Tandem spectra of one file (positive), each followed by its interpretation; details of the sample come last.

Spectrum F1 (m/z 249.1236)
91.0541 1 C7H7+
95.0856 1 C7H11+
103.8830 1
104.0527 3
111.0805 1 C7H11O+
118.0780 1 C9H10+•
119.0852 1 C9H11+
139.0576 1
161.0962 1 C11H13O+
171.1166 1
203.0704 1 C12H11O3+
203.1179 1 C12H15N2O+
205.1338 1 C12H17N2O+
231.1127 6 C13H15N2O2+
249.1231 100 C13H17N2O3+ (precursor)
Call: Ion formula probably C13H17N2O3+. Estimated probability 0.77. Eluted at 4.0 min.

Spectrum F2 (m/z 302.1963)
60.0558 4
62.0602 4
70.0652 30 C4H8N+
84.0808 3
86.0964 32 C5H12N+
98.0865 3
102.0914 100 C5H12NO+
106.1103 3
112.0870 5
123.1170 24 C9H15+
128.1072 3
130.0864 16 C6H12NO2+
156.1133 13
172.1080 23
243.1705 5
285.0979 4
285.1916 6
302.1962 62 C15H28NO5+ (precursor)
Call: Ion formula probably C15H28NO5+. Estimated probability 0.78. Eluted at 4.4 min.
Structure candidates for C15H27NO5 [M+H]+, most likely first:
CC1(C)CC(OC(=O)CCC(=O)O)CC(C)(C)N1CCO, p=17%
not listed, p=83%

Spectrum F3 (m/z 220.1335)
88.0757 1 C4H10NO+
101.0340 1
101.1277 1
128.0706 2 C6H10NO2+
132.1020 1 C6H14NO2+
146.0963 1 C10H12N+
160.0756 3 C10H10NO+
160.1120 2 C11H14N+
161.0789 3
170.0811 1
174.0913 2 C11H12NO+
188.0926 1
192.1026 1 C11H14NO2+
202.0863 1
202.1225 1 C13H16NO+
220.1333 100 C13H18NO2+ (precursor)
Call: Ion formula probably C13H18NO2+. Estimated probability 0.75. Eluted at 4.2 min.

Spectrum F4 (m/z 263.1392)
70.0652 1 C4H8N+
176.1067 1 C11H14NO+
189.0908 2 C12H13O2+
189.1022 2 C11H13N2O+
201.0906 2 C13H13O2+
203.1068 4 C13H15O2+
203.1174 2 C12H15N2O+
216.2181 1
217.0868 2 C13H13O3+
217.0972 5 C12H13N2O2+
217.1333 2 C13H17N2O+
218.1174 4 C13H16NO2+
231.1126 5 C13H15N2O2+
235.1441 2 C13H19N2O2+
245.0922 13
245.1280 6 C14H17N2O2+
246.1117 4 C14H16NO3+
263.1387 100 C14H19N2O3+ (precursor)
Call: Ion C14H19N2O3+, likely [M+H]+ of C14H18N2O3; structure open. Estimated probability 0.81. Eluted at 4.6 min.

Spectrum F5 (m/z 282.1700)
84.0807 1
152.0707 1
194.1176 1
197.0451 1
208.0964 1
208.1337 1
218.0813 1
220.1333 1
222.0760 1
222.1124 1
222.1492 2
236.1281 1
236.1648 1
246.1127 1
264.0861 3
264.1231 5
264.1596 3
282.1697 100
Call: Ion formula probably C15H24NO4+. Eluted at 4.5 min.

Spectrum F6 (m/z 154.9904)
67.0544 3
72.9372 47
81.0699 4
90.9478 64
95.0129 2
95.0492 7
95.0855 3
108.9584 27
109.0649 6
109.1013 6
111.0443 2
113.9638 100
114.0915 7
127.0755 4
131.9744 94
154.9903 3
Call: Likely inorganic or metal-containing ion. Estimated probability 0.80. Eluted at 4.2 min.

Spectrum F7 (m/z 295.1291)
57.9305 2
72.9457 2
74.0185 2
80.9036 3
203.0818 2 C11H11N2O2+
230.9957 14
231.1132 3 C13H15N2O2+
233.1291 5 C13H17N2O2+
235.1082 4 C12H15N2O3+
249.0063 11
249.0765 3 C13H13O5+
249.1238 4 C13H17N2O3+
277.0832 3
277.1189 22 C14H17N2O4+
278.1034 4 C14H16NO5+
295.1288 100 C14H19N2O5+ (precursor)
Call: Ion C14H19N2O5+, likely [M+H]+ of C14H18N2O5; structure open. Estimated probability 0.81. Eluted at 4.2 min.

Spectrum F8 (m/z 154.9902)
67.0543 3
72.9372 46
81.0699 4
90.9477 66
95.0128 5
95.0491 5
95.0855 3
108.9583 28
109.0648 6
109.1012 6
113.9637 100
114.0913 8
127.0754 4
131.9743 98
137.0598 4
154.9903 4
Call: Likely inorganic or metal-containing ion. Estimated probability 0.80. Eluted at 4.3 min.

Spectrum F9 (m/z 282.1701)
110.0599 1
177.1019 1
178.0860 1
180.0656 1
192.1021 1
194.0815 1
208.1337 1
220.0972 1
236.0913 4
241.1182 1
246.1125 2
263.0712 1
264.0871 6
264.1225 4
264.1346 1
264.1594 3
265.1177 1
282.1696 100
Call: Ion C15H24NO4+, likely [M+H]+ of C15H23NO4; structure open. Eluted at 4.3 min.

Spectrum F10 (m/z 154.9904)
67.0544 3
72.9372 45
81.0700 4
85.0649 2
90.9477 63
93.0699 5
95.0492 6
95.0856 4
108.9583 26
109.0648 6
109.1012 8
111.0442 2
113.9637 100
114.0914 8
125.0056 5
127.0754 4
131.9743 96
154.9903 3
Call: Likely inorganic or metal-containing ion. Estimated probability 0.80. Eluted at 4.1 min.

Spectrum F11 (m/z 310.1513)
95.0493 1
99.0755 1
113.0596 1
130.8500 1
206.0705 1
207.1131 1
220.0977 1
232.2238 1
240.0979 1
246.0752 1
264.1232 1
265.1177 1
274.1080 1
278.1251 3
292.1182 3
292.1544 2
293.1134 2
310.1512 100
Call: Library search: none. No formula scored well. Losses from the precursor: CH4O to 278.1251. Small ions: 113.0596 C6H9O2+, 95.0493 C6H7O+. Eluted at 4.1 min.

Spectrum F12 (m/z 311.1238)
166.0868 8 C9H12NO2+
182.0813 10 C9H12NO3+
203.1068 7 C13H15O2+
204.1018 12 C12H14NO2+
210.0765 8 C10H12NO4+
233.0925 11 C12H13N2O3+
247.0957 8
247.1080 7 C13H15N2O3+
263.1393 9
265.1188 27 C13H17N2O4+
266.1022 10 C13H16NO5+
267.1328 9
275.1032 13 C14H15N2O4+
279.0977 11 C13H15N2O5+
293.1134 59 C14H17N2O5+
293.1491 48
294.0973 11 C14H16NO6+
311.1235 100 C14H19N2O6+ (precursor)
Call: Ion C14H19N2O6+, likely [M+H]+ of C14H18N2O6; structure open. Estimated probability 0.71. Eluted at 4.4 min.

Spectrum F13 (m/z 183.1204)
81.0699 10 C6H9+
87.0263 37 C4H7S+
90.9477 4
93.0699 6 C7H9+
95.0492 3
95.0855 7 C7H11+
97.9688 3
101.0420 11 C5H9S+
109.0649 5
113.9638 30
123.0805 13
127.0577 51 C7H11S+
131.9743 27
137.0963 3
141.9587 3
159.9693 9
165.0914 3
183.1203 100 C11H19S+ (precursor)
Call: Ion formula probably C11H19S+. Estimated probability 0.76. Eluted at 4.6 min.

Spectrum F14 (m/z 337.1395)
72.0807 2 C4H10N+
227.1061 2 C15H15O2+
231.0644 3 C13H11O4+
245.1287 2 C14H17N2O2+
246.1124 3 C14H16NO3+
259.0963 2 C15H15O4+
259.1084 3 C14H15N2O3+
273.1111 3
275.1383 4 C15H19N2O3+
287.1025 3 C15H15N2O4+
291.1344 8 C15H19N2O4+
301.0820 3
301.1182 8 C16H17N2O4+
305.1126 8 C15H17N2O5+
319.0925 11
319.1294 31 C16H19N2O5+
319.1663 4
337.1394 100 C16H21N2O6+ (precursor)
Call: Ion formula probably C16H21N2O6+. Estimated probability 0.65. Eluted at 4.3 min.

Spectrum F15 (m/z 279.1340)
70.0652 4 C4H8N+
87.0440 3 C4H7O2+
89.0596 4
99.0437 3 C5H7O2+
116.0706 37 C5H10NO2+
136.0758 28 C8H10NO+
149.0236 14 C8H5O3+
152.0704 3 C8H10NO2+
173.0808 3 C8H13O4+
217.1332 3 C13H17N2O+
219.1120 3 C12H15N2O2+
233.0911 7
233.1278 6 C13H17N2O2+
247.1071 3 C13H15N2O3+
261.0864 9
261.1236 20 C14H17N2O3+
262.1074 4 C14H16NO4+
279.1330 100 C14H19N2O4+ (precursor)
Call: [M+H]+ of C14H18N2O4; a weak lead is tyrosyl-proline, NC(Cc1ccc(O)cc1)C(=O)N1CCCC1C(=O)O or something close to it. Likely class: Carboxylic acids and derivatives. Estimated probability 0.59. Eluted at 4.3 min.
Structure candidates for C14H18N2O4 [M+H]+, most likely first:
tyrosyl-proline, NC(Cc1ccc(O)cc1)C(=O)N1CCCC1C(=O)O, p=21%
not listed, p=79%

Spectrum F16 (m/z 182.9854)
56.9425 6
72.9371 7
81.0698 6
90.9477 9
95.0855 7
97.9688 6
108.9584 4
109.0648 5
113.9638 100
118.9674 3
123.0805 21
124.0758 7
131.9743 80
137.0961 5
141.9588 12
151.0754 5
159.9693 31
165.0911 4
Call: Likely inorganic or metal-containing ion. This scan alone may not settle the call. Estimated probability 0.78. Eluted at 4.0 min.

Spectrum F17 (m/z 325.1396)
136.0758 14 C8H10NO+
165.0548 5 C9H9O3+
205.0863 4 C12H13O3+
218.1181 5 C13H16NO2+
220.0972 5 C12H14NO3+
247.1078 5 C13H15N2O3+
261.1241 5 C14H17N2O3+
265.1184 4 C13H17N2O4+
275.1031 9 C14H15N2O4+
279.0984 7 C13H15N2O5+
279.1341 13 C14H19N2O4+
280.1182 4 C14H18NO5+
289.1191 5 C15H17N2O4+
293.1130 12 C14H17N2O5+
307.0933 5
307.1303 35
308.1129 15 C15H18NO6+
325.1387 100 C15H21N2O6+ (precursor)
Call: Ion C15H21N2O6+, likely [M+H]+ of C15H20N2O6; structure open. Estimated probability 0.83. Eluted at 4.6 min.

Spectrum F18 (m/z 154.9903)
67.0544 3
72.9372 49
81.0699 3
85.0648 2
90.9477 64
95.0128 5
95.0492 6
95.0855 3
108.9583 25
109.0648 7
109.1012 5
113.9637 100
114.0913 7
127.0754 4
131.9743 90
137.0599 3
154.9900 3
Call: Likely inorganic or metal-containing ion. Estimated probability 0.80. Eluted at 4.6 min.

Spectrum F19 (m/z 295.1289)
86.0964 39 C5H12N+
105.0698 4 C8H9+
120.0808 23 C8H10N+
121.0841 10
190.0863 5 C11H12NO2+
192.1017 4 C11H14NO2+
220.9572 28
231.1130 10 C13H15N2O2+
232.0972 4 C13H14NO3+
235.1077 10 C12H15N2O3+
249.1119 4
249.1235 15 C13H17N2O3+
250.1072 9 C13H16NO4+
262.9678 28
263.1023 4 C13H15N2O4+
277.1183 39 C14H17N2O4+
278.1019 8 C14H16NO5+
295.1288 100 C14H19N2O5+ (precursor)
Call: Ion C14H19N2O5+, likely [M+H]+ of C14H18N2O5; structure open. Estimated probability 0.85. Eluted at 4.7 min.
Structure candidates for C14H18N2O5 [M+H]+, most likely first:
NC(=O)CCC(NC(Cc1ccccc1)C(=O)O)C(=O)O, p=13%
Aspartame, COC(=O)C(Cc1ccccc1)NC(=O)C(N)CC(=O)O, p=7%
not listed, p=80%

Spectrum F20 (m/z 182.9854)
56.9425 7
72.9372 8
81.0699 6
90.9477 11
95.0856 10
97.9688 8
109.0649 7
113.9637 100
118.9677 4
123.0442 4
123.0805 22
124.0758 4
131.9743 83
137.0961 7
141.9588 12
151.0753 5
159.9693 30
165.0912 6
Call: Likely inorganic or metal-containing ion. This scan alone may not settle the call. Estimated probability 0.78. Eluted at 4.1 min.

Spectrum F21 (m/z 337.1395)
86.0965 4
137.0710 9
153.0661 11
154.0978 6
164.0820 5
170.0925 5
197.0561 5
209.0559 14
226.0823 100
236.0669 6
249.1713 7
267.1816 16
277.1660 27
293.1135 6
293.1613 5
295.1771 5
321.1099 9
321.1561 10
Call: Ion formula C16H21N2O6+; adduct and structure open. This scan alone may not settle the call. Eluted at 4.7 min.

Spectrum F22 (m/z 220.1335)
53.0183 1
82.9680 1
84.0444 1 C4H6NO+
88.0393 1 C3H6NO2+
96.0807 1 C6H10N+
111.0437 1 C6H7O2+
128.0704 1 C6H10NO2+
137.0961 1 C9H13O+
160.0429 1
160.1121 1 C11H14N+
170.0815 1
174.0918 1 C11H12NO+
174.1276 2 C12H16N+
188.1066 2 C12H14NO+
192.1017 2 C11H14NO2+
202.0864 4
202.1226 1 C13H16NO+
220.1333 100 C13H18NO2+ (precursor)
Call: Ion C13H18NO2+, likely [M+H]+ of C13H17NO2; structure open. Estimated probability 0.81. Eluted at 4.0 min.

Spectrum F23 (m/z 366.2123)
70.0653 10 C4H8N+
74.0601 9 C3H8NO+
83.0492 23 C5H7O+
84.0809 10 C5H10N+
98.0965 10 C6H12N+
99.0442 24 C5H7O2+
100.0757 14 C5H10NO+
101.0598 9 C5H9O2+
111.0442 12 C6H7O2+
126.0915 33 C7H12NO+
128.1070 9 C7H14NO+
146.1180 10 C7H16NO2+
170.0813 27 C8H12NO3+
174.1126 85 C8H16NO3+
188.1284 27 C9H18NO3+
233.0811 10
334.1863 28 C15H28NO7+
366.2122 100 C16H32NO8+ (precursor)
Call: Ion formula probably C16H32NO8+. Estimated probability 0.57. Eluted at 4.3 min.
Structure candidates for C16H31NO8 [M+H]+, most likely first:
CCC1C(CO)OC(OC2C(CO)OC(OC)C(C)C2O)C(N)C1O, p=20%
COC1C(C)OC(OC2C(C)OC(O)C(O)C2N(C)C)C(OC)C1O, p=12%
not listed, p=68%

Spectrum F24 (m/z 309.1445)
86.0963 2 C5H12N+
161.0961 2 C11H13O+
177.1022 2 C10H13N2O+
194.0810 2 C10H12NO3+
217.0977 2 C12H13N2O2+
219.1123 3 C12H15N2O2+
247.1076 3 C13H15N2O3+
249.1236 4 C13H17N2O3+
263.0906 3 C14H15O5+
263.1031 3 C13H15N2O4+
263.1389 8 C14H19N2O3+
273.1225 5 C15H17N2O3+
277.1179 6 C14H17N2O4+
291.0981 21
291.1333 20 C15H19N2O4+
292.0805 2
292.1170 6 C15H18NO5+
309.1439 100 C15H21N2O5+ (precursor)
Call: Ion formula probably C15H21N2O5+. Estimated probability 0.60. Eluted at 4.7 min.

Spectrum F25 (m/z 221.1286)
105.0698 2 C8H9+
107.0855 2 C8H11+
119.0856 3 C9H11+
120.0806 2 C8H10N+
147.0801 2 C10H11O+
161.0959 5 C11H13O+
175.0501 6
175.0752 5 C11H11O2+
175.0862 4 C10H11N2O+
175.1118 2
179.0707 2
179.0813 3 C9H11N2O2+
189.1020 2 C11H13N2O+
193.0607 7
193.0972 6 C10H13N2O2+
203.0809 5
203.1179 16 C12H15N2O+
221.1281 100 C12H17N2O2+ (precursor)
Call: Ion formula probably C12H17N2O2+. Estimated probability 0.84. Eluted at 4.6 min.

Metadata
Listed for the study as a whole: Synechococcus, environmental samples
Instrument: Q Exactive
Preparation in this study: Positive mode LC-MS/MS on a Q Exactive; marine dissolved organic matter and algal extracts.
Method: positive mode MS/MS, Q Exactive
Project: DOM Interlab-LCMS 2021 - lab22
